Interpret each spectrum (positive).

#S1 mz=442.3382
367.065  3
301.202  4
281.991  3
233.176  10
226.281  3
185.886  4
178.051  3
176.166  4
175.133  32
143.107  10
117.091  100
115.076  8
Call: Likely PPG (7), CC(O)COC(C)COC(C)COC(C)COC(C)COC(C)COC(C)CO (C21H44O8, [M+NH4]+). Estimated probability 0.73. It comes off at 3.2 min.
Peak formulas, by exact mass: 115.076 = C6H11O2+; 117.091 = C6H13O2+; 143.107 = C8H15O2+; 175.133 = C9H19O3+; 233.176 = C12H25O4+
Structure candidates for C21H44O8 [M+NH4]+, most likely first: PPG (7), CC(O)COC(C)COC(C)COC(C)COC(C)COC(C)COC(C)CO: 73%; CC(O)COCC(C)OCC(C)OCC(C)OCC(C)OCC(C)OCC(C)O: 4%; none of these: 23%

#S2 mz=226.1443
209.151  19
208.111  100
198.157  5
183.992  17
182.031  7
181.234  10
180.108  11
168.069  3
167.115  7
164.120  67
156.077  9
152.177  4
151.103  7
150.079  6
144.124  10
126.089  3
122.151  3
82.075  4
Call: Ion formula probably C12H20NO3+. This scan alone may not settle the call. It comes off at 3.0 min.

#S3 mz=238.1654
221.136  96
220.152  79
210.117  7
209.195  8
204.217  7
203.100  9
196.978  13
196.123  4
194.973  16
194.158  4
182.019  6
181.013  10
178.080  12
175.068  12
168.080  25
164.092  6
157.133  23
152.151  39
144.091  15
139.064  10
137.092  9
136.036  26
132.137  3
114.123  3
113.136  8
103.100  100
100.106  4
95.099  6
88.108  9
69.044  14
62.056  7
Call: Ion formula probably C10H24NO5+. It comes off at 3.2 min.

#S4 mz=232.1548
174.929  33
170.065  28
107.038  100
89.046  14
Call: Ion formula probably C11H22NO4+. Estimated probability 0.87. It comes off at 3.3 min.
Peak formulas, by exact mass: 107.038 = C6H5NO+•

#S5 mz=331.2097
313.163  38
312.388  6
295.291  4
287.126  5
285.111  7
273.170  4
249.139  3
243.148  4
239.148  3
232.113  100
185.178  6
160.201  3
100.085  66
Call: Ion formula C15H32NaO6+; adduct and structure open. Another ion of the same compound would help confirm this. Much of the strong signal is not assigned to this ion. It comes off at 2.9 min.

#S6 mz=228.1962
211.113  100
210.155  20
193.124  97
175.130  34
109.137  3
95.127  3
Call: Ion formula probably C13H26NO2+. This scan alone may not settle the call. Much of the strong signal is not assigned to this ion. It comes off at 3.2 min.

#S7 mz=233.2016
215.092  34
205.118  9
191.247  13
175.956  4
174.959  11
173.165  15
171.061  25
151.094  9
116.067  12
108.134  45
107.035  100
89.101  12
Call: Not annotated. It comes off at 3.2 min.

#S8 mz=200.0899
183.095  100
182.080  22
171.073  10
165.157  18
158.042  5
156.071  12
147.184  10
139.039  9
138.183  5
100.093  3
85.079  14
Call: Neutral losses: H2O to 182.080. It comes off at 2.9 min.

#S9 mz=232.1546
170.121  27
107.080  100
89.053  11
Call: Ion formula probably C11H22NO4+. Much of the strong signal is not assigned to this ion. It comes off at 3.0 min.

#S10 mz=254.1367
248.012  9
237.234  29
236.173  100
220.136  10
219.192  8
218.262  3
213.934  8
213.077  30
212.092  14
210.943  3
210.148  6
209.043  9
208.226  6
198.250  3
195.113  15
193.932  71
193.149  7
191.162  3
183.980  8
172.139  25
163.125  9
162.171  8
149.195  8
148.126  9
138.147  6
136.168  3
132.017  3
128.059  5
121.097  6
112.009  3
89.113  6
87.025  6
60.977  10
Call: Ion formula probably C11H21NNaO4+. Another ion of the same compound would help confirm this. Much of the strong signal is not assigned to this ion. It comes off at 3.2 min.

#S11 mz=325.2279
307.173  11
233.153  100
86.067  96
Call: Ion formula C21H29N2O+; adduct and structure open. This scan alone may not settle the call. Much of the strong signal is not assigned to this ion. It comes off at 3.2 min.

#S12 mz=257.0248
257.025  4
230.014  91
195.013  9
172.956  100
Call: C11H11Cl2N2O+; most likely C11H10Cl2N2O as [M+H]+. No structure assigned. Likely class: Benzene and substituted derivatives. Estimated probability 0.89. It comes off at 3.3 min.
Peak formulas, by exact mass: 172.956 = C7H3Cl2O+ loss of C4H8N2; 230.014 = C10H10Cl2NO+ loss of HCN; 257.025 = C11H11Cl2N2O+ (precursor)

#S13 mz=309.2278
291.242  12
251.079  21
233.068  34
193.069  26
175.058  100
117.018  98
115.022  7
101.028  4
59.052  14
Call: Ion formula C15H33O6+; adduct and structure open. This scan alone may not settle the call. Much of the strong signal is not assigned to this ion. It comes off at 2.9 min.

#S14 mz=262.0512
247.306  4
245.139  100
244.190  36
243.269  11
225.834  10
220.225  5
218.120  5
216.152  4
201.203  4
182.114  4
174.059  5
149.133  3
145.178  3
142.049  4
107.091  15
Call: Ion formula probably C11H13NNaO3S+. Another ion of the same compound would help confirm this. Much of the strong signal is not assigned to this ion. It comes off at 3.2 min.

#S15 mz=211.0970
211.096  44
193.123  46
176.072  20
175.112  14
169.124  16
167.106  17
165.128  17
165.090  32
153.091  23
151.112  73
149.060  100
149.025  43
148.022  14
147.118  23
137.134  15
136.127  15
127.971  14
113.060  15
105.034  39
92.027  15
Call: Tentatively 2-(2-Hydroxyethoxy)ethyl benzoate, O=C(OCCOCCO)c1ccccc1 (C11H14O4, [M+H]+). It comes off at 2.9 min.

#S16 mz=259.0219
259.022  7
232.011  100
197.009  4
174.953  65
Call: Ion formula probably C11H11Cl2N2O+. The selected precursor is its M+2 isotope peak. It comes off at 3.3 min.

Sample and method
Organism or sample type: Homo sapiens
Acquired on: LTQ Orbitrap Velos
Material: cells
Treatment: mock infection
Strain: HEK293T-ACE2
Study: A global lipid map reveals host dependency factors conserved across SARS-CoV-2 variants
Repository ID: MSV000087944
